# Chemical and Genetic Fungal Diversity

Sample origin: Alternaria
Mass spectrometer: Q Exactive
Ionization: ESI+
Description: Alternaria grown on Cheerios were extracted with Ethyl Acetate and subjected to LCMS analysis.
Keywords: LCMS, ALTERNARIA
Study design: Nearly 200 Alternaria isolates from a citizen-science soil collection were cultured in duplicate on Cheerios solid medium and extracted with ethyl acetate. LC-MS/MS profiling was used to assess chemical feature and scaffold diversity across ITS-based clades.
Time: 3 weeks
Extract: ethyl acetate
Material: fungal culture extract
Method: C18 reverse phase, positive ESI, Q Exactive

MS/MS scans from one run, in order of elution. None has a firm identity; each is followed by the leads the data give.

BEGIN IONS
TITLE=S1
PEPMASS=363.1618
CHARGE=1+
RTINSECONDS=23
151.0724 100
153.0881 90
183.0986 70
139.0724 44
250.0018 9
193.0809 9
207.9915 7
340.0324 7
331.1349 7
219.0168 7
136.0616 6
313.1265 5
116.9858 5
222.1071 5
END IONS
Neutral losses: C6H12O6 to 183.0986. By mass alone: 136.0616 C5H6N5+. Formula: undetermined. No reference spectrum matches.

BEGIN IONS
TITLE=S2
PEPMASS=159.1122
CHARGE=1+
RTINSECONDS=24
113.9635 100
70.0651 74 C4H8N+
113.0702 71 C5H9N2O+
131.9741 71
100.0756 59 C5H10NO+
116.0704 28 C5H10NO2+
95.0854 28
116.0899 24
114.0548 24 C5H8NO2+
99.0440 22 C5H7O2+
139.0725 22
90.9475 20
72.9370 19
99.0550 19 C4H7N2O+
END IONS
Tentative composition C7H15N2O2+.

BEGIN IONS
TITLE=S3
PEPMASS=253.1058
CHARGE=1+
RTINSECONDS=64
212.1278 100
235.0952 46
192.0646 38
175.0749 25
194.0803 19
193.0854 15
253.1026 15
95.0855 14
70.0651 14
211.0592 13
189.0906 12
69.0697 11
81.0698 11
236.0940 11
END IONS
Neutral losses: H2O to 235.0952, C3H6 to 211.0592, C2H4O2 to 193.0854, CH2O2 + H2O to 189.0906. By mass alone: 95.0855 C7H11+, 81.0698 C6H9+, 70.0651 C4H8N+, 69.0697 C5H9+. Formula: undetermined. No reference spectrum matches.
